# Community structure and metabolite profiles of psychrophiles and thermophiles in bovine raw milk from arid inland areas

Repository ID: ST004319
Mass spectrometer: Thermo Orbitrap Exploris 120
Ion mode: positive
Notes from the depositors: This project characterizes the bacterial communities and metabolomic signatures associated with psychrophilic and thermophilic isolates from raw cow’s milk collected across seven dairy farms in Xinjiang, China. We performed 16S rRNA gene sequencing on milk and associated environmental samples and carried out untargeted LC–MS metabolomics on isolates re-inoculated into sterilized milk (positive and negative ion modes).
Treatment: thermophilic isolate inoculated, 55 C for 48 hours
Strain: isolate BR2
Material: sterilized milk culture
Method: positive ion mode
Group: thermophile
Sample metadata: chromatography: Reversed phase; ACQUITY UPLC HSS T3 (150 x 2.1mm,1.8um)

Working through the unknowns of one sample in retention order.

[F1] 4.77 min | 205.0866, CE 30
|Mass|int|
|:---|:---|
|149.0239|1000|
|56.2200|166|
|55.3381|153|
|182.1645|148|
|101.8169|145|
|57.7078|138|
Composition C12H13O3+; not identified further. A better scan would help confirm this.
Ranked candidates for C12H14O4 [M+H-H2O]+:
0.11 Monobutyl phthalate, CCCCOC(=O)c1ccccc1C(=O)O
0.89 not listed
Annotated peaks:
149.0239: C8H5O3+ loss of C4H8

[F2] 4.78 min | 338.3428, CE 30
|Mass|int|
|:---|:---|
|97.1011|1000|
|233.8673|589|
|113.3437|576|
Composition C22H44NO+; not identified further. A better scan would help confirm this. Some main peaks are unassigned, so the spectrum may be mixed.

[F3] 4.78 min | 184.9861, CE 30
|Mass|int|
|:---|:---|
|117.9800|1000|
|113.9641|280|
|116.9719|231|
Likely inorganic or metal-containing ion. A better scan would help confirm this. The spectrum may be mixed.

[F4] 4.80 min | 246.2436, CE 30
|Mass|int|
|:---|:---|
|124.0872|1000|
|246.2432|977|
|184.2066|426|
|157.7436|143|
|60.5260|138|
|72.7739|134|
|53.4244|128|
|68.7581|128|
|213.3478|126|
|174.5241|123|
Ion formula probably C14H32NO2+.

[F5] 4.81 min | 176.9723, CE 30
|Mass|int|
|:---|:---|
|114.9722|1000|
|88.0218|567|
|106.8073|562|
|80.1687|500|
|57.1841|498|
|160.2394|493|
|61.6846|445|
Likely inorganic or metal-containing ion. A better scan would help confirm this.

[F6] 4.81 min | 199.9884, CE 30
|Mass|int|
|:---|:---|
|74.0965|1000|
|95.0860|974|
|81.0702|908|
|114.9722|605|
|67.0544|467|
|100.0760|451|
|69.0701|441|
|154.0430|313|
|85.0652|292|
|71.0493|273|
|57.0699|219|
Reads as iron adduct ion (FeC5H8N2O3+). A better scan would help confirm this. The spectrum may be mixed.

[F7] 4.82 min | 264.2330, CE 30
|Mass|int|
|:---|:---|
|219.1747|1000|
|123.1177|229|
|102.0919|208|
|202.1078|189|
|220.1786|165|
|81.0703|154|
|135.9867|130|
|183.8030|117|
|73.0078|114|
Ion formula probably C17H30NO+. The spectrum may be mixed.
Ranked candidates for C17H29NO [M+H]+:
0.27 CN(C)Cc1cc(C(C)(C)C)c(O)c(C(C)(C)C)c1
0.03 2,6-ditert-butyl-4-(ethylaminomethyl)phenol, CCNCc1cc(C(C)(C)C)c(O)c(C(C)(C)C)c1
0.70 not listed
Annotated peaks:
81.0703: C6H9+ loss of C11H21NO
102.0919: C5H12NO+ loss of C12H18
123.1177: C9H15+ loss of C8H15NO
219.1747: C15H23O+ loss of C2H7N

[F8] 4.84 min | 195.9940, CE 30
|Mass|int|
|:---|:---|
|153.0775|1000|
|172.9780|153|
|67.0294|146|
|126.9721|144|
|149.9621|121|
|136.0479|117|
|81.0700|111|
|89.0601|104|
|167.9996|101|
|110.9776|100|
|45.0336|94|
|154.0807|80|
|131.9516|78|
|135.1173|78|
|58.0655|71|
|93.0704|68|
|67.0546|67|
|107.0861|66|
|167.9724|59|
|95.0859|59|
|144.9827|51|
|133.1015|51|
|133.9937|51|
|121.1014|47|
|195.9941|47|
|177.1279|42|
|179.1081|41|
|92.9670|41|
Mass differences fit CO to 167.9996. No formula scored well. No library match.

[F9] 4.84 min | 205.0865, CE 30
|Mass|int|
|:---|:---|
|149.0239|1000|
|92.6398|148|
Composition C12H13O3+; not identified further. A better scan would help confirm this.
Ranked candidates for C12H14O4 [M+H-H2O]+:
0.13 Monobutyl phthalate, CCCCOC(=O)c1ccccc1C(=O)O
0.87 not listed
Annotated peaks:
149.0239: C8H5O3+ loss of C4H8

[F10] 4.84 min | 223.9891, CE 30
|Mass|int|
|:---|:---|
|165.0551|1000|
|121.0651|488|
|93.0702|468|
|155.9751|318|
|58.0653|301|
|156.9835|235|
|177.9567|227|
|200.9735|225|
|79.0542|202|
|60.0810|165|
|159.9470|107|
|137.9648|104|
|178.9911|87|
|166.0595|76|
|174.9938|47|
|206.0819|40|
No formula scored well. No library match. The spectrum may be mixed.

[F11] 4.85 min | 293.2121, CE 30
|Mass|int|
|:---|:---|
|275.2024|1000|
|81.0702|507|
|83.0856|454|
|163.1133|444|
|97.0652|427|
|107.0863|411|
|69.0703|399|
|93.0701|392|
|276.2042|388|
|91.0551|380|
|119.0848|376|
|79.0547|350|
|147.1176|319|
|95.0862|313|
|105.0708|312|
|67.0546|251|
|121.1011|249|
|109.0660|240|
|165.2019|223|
Composition C18H29O3+; not identified further.
Ranked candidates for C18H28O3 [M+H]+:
0.17 FA 18:4+1O, CCC=CCC1C(=O)C=CC1CCCCCCCC(=O)O
0.04 12,13(S)-EOTrE, CCC=CCC1OC1=CC=CCCCCCCCC(=O)O
0.04 10-OPDA, CCC=CCC1C=CC(=O)C1CCCCCCCC(=O)O
0.75 not listed
Annotated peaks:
67.0546: C5H7+
69.0703: C5H9+
79.0547: C6H7+
81.0702: C6H9+
83.0856: C6H11+
91.0551: C7H7+
93.0701: C7H9+
95.0862: C7H11+ loss of C11H18O3
97.0652: C6H9O+ loss of C12H20O2
105.0708: C8H9+ loss of C10H20O3
107.0863: C8H11+ loss of C10H18O3
109.0660: C7H9O+ loss of C11H20O2
121.1011: C9H13+ loss of C9H16O3
147.1176: C11H15+ loss of C7H14O3

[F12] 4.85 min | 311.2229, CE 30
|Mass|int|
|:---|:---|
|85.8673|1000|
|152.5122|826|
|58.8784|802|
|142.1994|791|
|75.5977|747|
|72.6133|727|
Composition C18H31O4+; not identified further. This ion alone may not settle the call. Some main peaks are unassigned, so the spectrum may be mixed.

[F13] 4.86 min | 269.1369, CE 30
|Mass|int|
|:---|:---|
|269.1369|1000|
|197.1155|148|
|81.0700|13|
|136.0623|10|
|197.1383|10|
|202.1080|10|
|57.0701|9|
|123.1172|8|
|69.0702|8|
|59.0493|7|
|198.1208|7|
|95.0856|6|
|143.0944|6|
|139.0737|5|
Ion formula probably C12H22NaO5+.
Annotated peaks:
57.0701: C4H9+
59.0493: C3H7O+
69.0702: C5H9+
81.0700: C6H9+ loss of C6H13NaO5
95.0856: C7H11+ loss of C5H11NaO5
123.1172: C9H15+ loss of C3H7NaO5
197.1155: C9H18NaO3+ loss of C3H4O2
269.1369: C12H22NaO5+ precursor

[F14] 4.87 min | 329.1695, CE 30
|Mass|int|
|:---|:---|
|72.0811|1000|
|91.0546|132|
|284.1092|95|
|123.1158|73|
Ion C19H25N2OS+, likely [M+H]+ of C19H24N2OS; structure open.
Annotated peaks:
72.0811: C4H10N+
91.0546: C7H7+

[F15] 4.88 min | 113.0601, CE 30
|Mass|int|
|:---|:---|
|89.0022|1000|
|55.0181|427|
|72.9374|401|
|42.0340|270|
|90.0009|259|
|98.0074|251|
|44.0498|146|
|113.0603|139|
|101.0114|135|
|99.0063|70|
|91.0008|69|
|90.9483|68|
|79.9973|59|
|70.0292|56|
Ion formula probably C6H9O2+. This spectrum alone may not be enough to confirm it. Some main peaks are unassigned, so the spectrum may be mixed. The spectrum may be mixed.

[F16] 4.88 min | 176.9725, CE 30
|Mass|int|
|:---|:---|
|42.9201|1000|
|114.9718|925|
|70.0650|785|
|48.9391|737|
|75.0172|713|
Likely inorganic or metal-containing ion.

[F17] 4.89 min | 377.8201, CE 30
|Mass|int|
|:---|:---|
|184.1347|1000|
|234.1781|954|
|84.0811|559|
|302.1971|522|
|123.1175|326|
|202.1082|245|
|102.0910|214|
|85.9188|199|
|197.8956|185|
Fragments with one fitting formula: 123.1175 C9H15+, 84.0811 C5H10N+. Commonly read as 84.0811 (lysine or pipecolate immonium), though other structures fit. No formula scored well. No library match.

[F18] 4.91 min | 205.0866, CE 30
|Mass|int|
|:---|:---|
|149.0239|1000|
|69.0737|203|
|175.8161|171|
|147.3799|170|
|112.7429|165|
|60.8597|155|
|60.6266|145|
Composition C12H13O3+; not identified further. Some main peaks are unassigned, so the spectrum may be mixed.

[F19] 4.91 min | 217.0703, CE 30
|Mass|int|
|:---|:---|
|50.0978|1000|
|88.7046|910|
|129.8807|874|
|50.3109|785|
Composition C8H10N4NaO2+; not identified further. This ion alone may not settle the call. The spectrum may be mixed.
